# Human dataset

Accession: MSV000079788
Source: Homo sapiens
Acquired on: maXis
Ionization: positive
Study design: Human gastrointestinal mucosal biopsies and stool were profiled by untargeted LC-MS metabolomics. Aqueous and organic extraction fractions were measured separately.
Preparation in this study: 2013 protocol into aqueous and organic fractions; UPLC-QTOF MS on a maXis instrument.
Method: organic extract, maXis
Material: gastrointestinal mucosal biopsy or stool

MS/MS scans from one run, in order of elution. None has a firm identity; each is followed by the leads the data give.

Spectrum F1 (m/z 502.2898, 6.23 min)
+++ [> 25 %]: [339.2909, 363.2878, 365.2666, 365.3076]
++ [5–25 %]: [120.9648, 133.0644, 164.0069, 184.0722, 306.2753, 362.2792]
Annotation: Ion formula C23H46NNaO7P+; adduct and structure open. This scan alone may not settle the call. Confidence 0.95.
Assigned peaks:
- m/z 133.0644 C9H9O+
- m/z 164.0069 C2H8NNaO4P+
- m/z 306.2753 C18H37NNaO+
- m/z 339.2909 C21H39O3+
- m/z 362.2792 C19H41NO3P+
- m/z 363.2878 C21H40NaO3+

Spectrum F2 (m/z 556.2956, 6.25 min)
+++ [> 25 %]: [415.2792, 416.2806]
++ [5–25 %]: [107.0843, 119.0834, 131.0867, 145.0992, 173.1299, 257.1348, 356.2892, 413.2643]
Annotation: Neutral losses: C2H8NO4P to 415.2792.

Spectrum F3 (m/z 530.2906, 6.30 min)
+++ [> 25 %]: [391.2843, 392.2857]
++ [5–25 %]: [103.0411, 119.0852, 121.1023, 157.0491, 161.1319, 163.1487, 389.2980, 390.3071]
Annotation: By mass alone: 163.1487 C12H19+, 161.1319 C12H17+, 119.0852 C9H11+.

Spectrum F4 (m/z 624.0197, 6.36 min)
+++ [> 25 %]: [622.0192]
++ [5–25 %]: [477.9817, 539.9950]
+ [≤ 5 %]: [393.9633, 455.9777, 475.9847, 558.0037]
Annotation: Likely inorganic or metal-containing ion. Confidence 0.80.

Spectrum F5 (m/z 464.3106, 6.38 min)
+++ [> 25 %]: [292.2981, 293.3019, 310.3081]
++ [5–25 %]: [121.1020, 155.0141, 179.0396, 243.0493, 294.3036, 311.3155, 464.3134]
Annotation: A weak lead: LPE O-18:2, C23H46NO6P, [M+H]+. Confidence 0.65.
Assigned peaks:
- m/z 121.1020 C9H13+
- m/z 292.2981 C20H38N+
- m/z 310.3081 C20H40NO+
- m/z 464.3134 C23H47NO6P+ (precursor)

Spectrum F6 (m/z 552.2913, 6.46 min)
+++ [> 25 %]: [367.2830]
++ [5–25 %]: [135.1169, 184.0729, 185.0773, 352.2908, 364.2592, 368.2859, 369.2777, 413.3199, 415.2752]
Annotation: Likely the lipid PS 19:1 (C25H46NO10P, [M+H]+). Confidence 0.75.
Assigned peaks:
- m/z 135.1169 C10H15+
- m/z 184.0729 C5H15NO4P+
- m/z 364.2592 C18H39NO4P+
- m/z 367.2830 C22H39O4+

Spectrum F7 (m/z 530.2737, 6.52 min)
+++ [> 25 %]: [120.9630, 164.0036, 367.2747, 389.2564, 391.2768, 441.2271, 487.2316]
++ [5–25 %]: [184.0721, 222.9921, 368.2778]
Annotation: Neutral losses: C2H8NO4P to 389.2564.

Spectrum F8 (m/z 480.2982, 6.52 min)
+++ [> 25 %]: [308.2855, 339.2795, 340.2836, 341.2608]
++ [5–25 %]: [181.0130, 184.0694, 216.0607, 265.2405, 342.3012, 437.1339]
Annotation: Neutral losses: C2H8NO4P to 339.2795.

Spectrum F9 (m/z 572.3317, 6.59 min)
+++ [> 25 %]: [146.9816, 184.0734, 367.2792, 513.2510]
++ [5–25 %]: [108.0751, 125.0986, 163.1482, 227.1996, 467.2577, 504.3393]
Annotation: Best ion formula, uncertain: C27H52NNaO8P+. This ion alone may not settle the call. Confidence 0.77.
Assigned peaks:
- m/z 146.9816 C2H5NaO4P+
- m/z 163.1482 C12H19+
- m/z 227.1996 C14H27O2+
- m/z 367.2792 C20H40NaO4+

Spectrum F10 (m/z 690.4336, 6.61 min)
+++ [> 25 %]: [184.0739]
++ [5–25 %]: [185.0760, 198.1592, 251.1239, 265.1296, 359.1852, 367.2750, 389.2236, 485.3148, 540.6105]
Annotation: A weak lead: PS 29:2, C35H64NO10P, [M+H]+. Confidence 0.58.
Assigned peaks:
- m/z 359.1852 C21H27O5+

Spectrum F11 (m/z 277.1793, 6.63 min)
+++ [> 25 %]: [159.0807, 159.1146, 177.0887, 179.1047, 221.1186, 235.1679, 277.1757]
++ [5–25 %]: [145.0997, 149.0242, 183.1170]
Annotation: Ion formula C17H25O3+; adduct and structure open.

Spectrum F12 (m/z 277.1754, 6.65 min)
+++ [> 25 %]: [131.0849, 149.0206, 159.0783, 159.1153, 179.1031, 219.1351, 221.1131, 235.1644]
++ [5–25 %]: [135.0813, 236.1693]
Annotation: Neutral losses: C2H2O to 235.1644, C4H8 to 221.1131.

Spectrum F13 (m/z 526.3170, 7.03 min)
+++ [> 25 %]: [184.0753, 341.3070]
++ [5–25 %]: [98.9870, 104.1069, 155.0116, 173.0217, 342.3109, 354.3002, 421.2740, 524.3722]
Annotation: Likely the lipid LPS 18:0 (C24H48NO9P, [M+H]+). Confidence 0.90.
Assigned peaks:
- m/z 104.1069 C5H14NO+
- m/z 184.0753 C12H10NO+
- m/z 341.3070 C21H41O3+
- m/z 354.3002 C21H40NO3+

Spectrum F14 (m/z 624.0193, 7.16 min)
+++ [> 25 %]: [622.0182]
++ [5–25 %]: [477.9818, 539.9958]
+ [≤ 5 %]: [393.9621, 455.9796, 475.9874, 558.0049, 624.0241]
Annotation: Likely inorganic or metal-containing ion. Confidence 0.80.

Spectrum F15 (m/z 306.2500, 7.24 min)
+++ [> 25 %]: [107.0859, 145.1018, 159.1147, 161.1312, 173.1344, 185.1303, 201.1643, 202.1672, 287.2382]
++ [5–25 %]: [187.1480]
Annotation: Unknown.

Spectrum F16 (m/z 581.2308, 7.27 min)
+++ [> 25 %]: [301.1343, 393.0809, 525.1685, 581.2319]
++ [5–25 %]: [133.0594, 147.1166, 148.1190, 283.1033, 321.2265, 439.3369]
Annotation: Neutral losses: C4H8 to 525.1685. By mass alone: 147.1166 C11H15+.

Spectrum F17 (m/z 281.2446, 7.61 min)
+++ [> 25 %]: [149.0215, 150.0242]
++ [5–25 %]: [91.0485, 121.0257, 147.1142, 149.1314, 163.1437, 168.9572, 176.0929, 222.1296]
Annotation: Best ion formula, uncertain: C18H33O2+. This scan alone may not settle the call. Some main peaks are unassigned, so the spectrum may be mixed.

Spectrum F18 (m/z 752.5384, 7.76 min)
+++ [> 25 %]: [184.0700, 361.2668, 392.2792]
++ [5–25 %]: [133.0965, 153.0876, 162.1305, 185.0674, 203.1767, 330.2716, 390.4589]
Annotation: No confident match or formula.

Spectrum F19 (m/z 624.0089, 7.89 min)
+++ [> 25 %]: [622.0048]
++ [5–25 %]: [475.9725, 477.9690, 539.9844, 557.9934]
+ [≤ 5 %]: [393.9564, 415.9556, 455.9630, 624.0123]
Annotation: Likely inorganic or metal-containing ion. Confidence 0.80.

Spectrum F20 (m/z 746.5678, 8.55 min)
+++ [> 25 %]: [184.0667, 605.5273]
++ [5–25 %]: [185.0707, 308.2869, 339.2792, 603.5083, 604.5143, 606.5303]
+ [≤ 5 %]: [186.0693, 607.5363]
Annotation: Ion formula C41H81NO8P+; adduct and structure open. Some main peaks are unassigned, so the spectrum may be mixed.

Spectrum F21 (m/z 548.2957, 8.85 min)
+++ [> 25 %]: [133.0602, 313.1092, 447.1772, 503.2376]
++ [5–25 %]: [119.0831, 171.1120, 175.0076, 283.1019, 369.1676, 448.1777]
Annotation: A weak lead: LPS 20:3, C26H46NO9P, [M+H]+. This scan alone may not settle the call. Confidence 0.67.
Assigned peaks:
- m/z 369.1676 C15H30O8P+
- m/z 447.1772 C20H32O9P+
- m/z 503.2376 C24H40O9P+

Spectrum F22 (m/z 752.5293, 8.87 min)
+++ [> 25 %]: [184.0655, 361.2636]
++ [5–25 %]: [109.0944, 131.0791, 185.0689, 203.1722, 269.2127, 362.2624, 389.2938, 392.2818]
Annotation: Unassigned.

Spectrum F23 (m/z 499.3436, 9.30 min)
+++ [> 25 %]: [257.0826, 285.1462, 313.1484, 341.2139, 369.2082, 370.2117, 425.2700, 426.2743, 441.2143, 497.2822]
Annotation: Best ion formula, uncertain: C31H47O5+. This scan alone may not settle the call.

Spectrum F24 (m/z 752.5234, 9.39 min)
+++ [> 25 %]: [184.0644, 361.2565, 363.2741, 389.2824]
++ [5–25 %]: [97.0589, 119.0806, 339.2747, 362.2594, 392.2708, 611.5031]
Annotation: Neutral losses: C2H8NO4P to 611.5031. By mass alone: 119.0806 C4H11N2O2+.

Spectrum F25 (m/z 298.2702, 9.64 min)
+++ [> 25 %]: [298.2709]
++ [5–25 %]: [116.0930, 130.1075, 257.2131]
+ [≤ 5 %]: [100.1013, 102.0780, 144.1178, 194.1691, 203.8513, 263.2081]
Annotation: Unassigned.

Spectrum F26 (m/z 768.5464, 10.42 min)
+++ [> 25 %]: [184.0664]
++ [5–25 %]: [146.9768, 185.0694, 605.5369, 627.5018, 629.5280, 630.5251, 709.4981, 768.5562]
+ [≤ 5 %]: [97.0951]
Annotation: Best ion formula, uncertain: C43H79NO8P+. This scan alone may not settle the call.

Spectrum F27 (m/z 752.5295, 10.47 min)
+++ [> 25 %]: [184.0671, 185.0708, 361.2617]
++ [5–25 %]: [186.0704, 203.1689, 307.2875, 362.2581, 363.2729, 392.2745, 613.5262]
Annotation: Unknown.

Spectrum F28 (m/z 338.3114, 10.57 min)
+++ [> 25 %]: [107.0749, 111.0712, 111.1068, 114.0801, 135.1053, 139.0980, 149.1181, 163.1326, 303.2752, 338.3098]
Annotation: Neutral losses: H2O + NH3 to 303.2752.

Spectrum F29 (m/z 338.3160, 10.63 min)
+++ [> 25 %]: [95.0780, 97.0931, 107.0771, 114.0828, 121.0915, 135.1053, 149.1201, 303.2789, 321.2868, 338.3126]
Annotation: Neutral losses: H2O + NH3 to 303.2789.

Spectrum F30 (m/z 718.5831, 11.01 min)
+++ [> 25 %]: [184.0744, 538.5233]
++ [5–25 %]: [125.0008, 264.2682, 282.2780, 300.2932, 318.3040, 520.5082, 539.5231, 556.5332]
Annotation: Neutral losses: C6H10O5 to 556.5332, C6H12O6 to 538.5233. Ranked ion formulas (unconfirmed): C39H81N3O6P+, score 0.09.
